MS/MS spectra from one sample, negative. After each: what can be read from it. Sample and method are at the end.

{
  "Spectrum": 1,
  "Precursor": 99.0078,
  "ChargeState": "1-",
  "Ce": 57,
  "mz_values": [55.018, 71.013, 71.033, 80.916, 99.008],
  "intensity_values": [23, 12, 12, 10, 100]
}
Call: Likely formula C4H4O3 ([M-H]-, ion C4H3O3-). (p = 0.78). Elutes at 1.0 min.
Possible structures for C4H4O3 [M-H]- (probability): Succinic anhydride, O=C1CCC(=O)O1: 0.41 | 4-oxooxetane-2-carbaldehyde, O=CC1CC(=O)O1: 0.04 | other: 0.55
Peak assignments: 55.018 C3H3O- loss of CO2 | 71.013 C3H3O2- loss of CO | 99.008 C4H3O3- precursor

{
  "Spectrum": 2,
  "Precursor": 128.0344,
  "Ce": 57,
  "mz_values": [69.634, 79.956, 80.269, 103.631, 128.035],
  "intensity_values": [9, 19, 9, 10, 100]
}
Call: Composition C5H6NO3-; not identified further. This scan alone may not settle the call. Elutes at 1.1 min.

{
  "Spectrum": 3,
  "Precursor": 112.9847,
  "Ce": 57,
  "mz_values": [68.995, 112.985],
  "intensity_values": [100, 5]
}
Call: Likely Trifluoroacetic acid, O=C(O)C(F)(F)F (C2HF3O2, [M-H]-). Likely class: Carboxylic acids and derivatives. This scan alone may not settle the call. (p = 0.76). Elutes at 1.0 min.
Possible structures for C2HF3O2 [M-H]- (probability): Trifluoroacetic acid, O=C(O)C(F)(F)F: 0.76 | other: 0.24
Peak assignments: 68.995 CF3- loss of CO2 | 112.985 C2F3O2- precursor

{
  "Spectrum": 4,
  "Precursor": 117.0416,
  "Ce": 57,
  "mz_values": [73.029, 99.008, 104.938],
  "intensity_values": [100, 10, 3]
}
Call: Tentative composition C2H5N4O2-. This scan alone may not settle the call. (p = 0.75) The spectrum may be mixed. Elutes at 1.1 min.
Possible structures for C2H6N4O2 [M-H]- (probability): Biurea, NC(=O)NNC(N)=O: 0.18 | other: 0.82

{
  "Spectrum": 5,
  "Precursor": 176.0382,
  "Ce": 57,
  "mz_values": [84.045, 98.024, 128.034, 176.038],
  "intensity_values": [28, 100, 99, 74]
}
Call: Likely N-formyl-l-methionine, CSCCC(NC=O)C(=O)O (C6H11NO3S, [M-H]-). Likely class: Carboxylic acids and derivatives. (p = 0.74). Elutes at 1.1 min.
Possible structures for C6H11NO3S [M-H]- (probability): N-formyl-l-methionine, CSCCC(NC=O)C(=O)O: 0.74 | other: 0.26
Peak assignments: 84.045 C4H6NO- loss of C2H4O2S | 98.024 C4H4NO2- loss of C2H6OS | 128.034 C5H6NO3- loss of CH4S | 176.038 C6H10NO3S- precursor

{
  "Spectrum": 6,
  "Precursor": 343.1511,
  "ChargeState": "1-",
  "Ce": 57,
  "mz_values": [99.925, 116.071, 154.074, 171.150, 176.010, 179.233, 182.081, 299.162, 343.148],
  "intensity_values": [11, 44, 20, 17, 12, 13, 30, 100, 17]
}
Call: Tentative composition C15H23N2O7-. (p = 0.71). Elutes at 1.0 min.
Peak assignments: 116.071 C5H10NO2- | 171.150 C9H19N2O- | 182.081 C9H12NO3- | 299.162 C14H23N2O5- loss of CO2 | 343.148 C15H23N2O7- precursor

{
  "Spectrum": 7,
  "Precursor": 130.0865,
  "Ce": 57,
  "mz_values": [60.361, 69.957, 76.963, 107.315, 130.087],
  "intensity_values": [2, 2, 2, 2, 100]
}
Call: Tentative composition C6H12NO2-. This scan alone may not settle the call. Elutes at 1.0 min.

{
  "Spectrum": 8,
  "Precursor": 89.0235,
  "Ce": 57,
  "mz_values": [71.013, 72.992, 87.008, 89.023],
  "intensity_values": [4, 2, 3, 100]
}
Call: Likely formula C3H6O3 ([M-H]-, ion C3H5O3-). This scan alone may not settle the call. (p = 0.90). Elutes at 1.0 min.
Possible structures for C3H6O3 [M-H]- (probability): Lactic acid, CC(O)C(=O)O: 0.13 | Dihydroxyacetone, O=C(CO)CO: 0.08 | 1-hydroperoxyprop-2-en-1-ol, C=CC(O)OO: 0.03 | other: 0.76
Peak assignments: 71.013 C3H3O2- loss of H2O | 72.992 C2HO3- loss of CH4 | 89.023 C3H5O3- precursor

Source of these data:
Mass spectrometer: Thermo Q Exactive HF hybrid Orbitrap
Material: bacterial growth medium
Medium: Brain Heart Infusion
Run type: medium control
Treatment: Nadolol
Dose: 20 µM
Run details: sample source: bacterial growth media
Dataset: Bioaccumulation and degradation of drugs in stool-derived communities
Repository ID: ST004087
